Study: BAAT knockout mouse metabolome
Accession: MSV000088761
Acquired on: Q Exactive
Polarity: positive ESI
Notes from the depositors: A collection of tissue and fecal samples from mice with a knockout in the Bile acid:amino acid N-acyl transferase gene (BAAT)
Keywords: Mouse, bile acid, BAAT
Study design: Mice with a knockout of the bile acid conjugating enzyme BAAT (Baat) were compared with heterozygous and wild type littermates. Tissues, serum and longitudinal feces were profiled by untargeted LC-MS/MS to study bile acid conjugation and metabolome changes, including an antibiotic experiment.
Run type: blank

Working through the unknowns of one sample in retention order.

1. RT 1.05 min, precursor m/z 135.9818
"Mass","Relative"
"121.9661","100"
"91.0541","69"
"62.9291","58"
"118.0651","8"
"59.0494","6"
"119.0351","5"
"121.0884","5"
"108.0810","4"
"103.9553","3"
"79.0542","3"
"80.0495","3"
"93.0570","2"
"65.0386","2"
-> Reads as inorganic or metal-containing ion.

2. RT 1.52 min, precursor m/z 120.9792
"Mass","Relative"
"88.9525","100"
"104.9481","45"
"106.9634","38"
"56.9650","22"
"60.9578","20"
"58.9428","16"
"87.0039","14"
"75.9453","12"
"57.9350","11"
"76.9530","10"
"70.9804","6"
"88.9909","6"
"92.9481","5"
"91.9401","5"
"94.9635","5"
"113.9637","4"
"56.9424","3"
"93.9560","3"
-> Reads as inorganic or metal-containing ion.

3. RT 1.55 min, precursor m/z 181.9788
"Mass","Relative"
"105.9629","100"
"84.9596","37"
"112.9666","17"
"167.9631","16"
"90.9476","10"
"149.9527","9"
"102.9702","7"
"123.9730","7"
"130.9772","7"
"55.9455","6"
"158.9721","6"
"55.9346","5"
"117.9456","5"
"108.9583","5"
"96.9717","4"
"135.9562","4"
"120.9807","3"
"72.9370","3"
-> Reads as inorganic or metal-containing ion.

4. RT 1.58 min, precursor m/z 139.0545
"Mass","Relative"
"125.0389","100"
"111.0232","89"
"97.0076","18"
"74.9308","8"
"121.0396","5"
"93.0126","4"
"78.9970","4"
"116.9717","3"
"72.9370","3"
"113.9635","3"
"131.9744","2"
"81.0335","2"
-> Tentative formulas, best first: C11H7+ (41% of fragment height). Losses from the precursor: C2H4 to 111.0232, C3H6 to 97.0076.

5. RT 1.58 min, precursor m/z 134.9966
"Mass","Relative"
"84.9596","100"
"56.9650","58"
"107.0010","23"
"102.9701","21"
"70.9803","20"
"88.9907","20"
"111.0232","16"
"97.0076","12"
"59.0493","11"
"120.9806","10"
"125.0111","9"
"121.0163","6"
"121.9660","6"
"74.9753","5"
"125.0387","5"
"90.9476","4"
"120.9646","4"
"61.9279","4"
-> Reads as calcium adduct ion (CaC2H7O4+).

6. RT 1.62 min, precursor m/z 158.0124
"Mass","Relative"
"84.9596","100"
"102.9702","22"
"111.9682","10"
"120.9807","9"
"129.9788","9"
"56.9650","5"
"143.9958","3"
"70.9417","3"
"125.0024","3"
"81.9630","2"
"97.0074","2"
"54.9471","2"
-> Reads as inorganic or metal-containing ion.

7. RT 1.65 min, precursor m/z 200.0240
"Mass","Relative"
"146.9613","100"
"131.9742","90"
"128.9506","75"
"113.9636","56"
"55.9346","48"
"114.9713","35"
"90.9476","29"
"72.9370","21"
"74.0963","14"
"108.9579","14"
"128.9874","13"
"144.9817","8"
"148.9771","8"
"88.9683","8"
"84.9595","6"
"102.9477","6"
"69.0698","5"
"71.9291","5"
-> Reads as inorganic or metal-containing ion.

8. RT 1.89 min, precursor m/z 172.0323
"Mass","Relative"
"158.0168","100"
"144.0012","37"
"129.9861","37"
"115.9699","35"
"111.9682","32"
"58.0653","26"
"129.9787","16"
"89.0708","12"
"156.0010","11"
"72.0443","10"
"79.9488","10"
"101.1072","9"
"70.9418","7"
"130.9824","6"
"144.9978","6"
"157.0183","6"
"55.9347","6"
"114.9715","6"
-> Reads as inorganic or metal-containing ion.

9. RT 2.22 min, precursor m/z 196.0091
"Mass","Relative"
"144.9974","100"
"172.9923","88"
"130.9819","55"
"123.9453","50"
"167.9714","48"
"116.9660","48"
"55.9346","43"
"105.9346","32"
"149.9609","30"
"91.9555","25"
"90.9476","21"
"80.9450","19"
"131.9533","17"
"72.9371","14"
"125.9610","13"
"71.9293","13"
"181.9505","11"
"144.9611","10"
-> Reads as inorganic or metal-containing ion.

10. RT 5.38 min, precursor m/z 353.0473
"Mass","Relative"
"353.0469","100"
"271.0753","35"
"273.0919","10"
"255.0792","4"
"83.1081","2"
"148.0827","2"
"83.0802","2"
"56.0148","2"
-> Ion formula probably C19H13O5S+.
Peak assignments: m/z 271.0753 C19H11O2+ (loss of H2O3S); m/z 353.0469 C19H13O5S+ (precursor)
Chance of each structure for C19H12O5S [M+H]+: 2-(3-oxoxanthen-9-yl)benzenesulfonic acid, O=c1ccc2c(-c3ccccc3S(=O)(=O)O)c3ccccc3oc-2c1 (0.13); O=S1(=O)OC2(c3ccccc3Oc3cc(O)ccc32)c2ccccc21 (in silico) (0.11); other (0.76)

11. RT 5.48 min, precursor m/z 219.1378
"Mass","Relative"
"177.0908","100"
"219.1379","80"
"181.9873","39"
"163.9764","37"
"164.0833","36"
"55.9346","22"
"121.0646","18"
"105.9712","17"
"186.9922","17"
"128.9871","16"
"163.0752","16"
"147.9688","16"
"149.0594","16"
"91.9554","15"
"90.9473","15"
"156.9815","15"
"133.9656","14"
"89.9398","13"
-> Ion C14H19O2+, likely [M+H]+ of C14H18O2; structure open.

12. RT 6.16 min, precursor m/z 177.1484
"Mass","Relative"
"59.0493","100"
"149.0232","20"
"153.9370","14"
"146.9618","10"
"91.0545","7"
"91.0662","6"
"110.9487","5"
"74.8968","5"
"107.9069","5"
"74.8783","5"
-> Ion formula probably C9H21O3+.
Peak assignments: m/z 59.0493 C3H7O+ (loss of C6H14O2)

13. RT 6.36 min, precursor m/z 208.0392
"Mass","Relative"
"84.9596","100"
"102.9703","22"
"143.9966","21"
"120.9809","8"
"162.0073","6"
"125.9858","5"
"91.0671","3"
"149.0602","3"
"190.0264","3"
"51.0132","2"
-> Reads as calcium adduct ion (CaC7H10N3O2+).

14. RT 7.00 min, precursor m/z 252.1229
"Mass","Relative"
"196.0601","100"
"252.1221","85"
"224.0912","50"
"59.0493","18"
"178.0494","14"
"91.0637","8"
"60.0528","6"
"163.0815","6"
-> [M+H]+ of C13H17NO4, probably CCOC(=O)c1cc(C(=O)OCC)c(C)nc1C. Likely class: Pyridines and derivatives.
Peak assignments: m/z 59.0493 C3H7O+ (loss of C10H11NO3); m/z 178.0494 C9H8NO3+ (loss of C4H10O); m/z 196.0601 C9H10NO4+ (loss of C4H8); m/z 224.0912 C11H14NO4+ (loss of C2H4); m/z 252.1221 C13H18NO4+ (precursor)
Chance of each structure for C13H17NO4 [M+H]+: CCOC(=O)c1cc(C(=O)OCC)c(C)nc1C (0.72); diethyl 2-ethylpyridine-3,5-dicarboxylate, CCOC(=O)c1cnc(CC)c(C(=O)OCC)c1 (0.08); other (0.20)
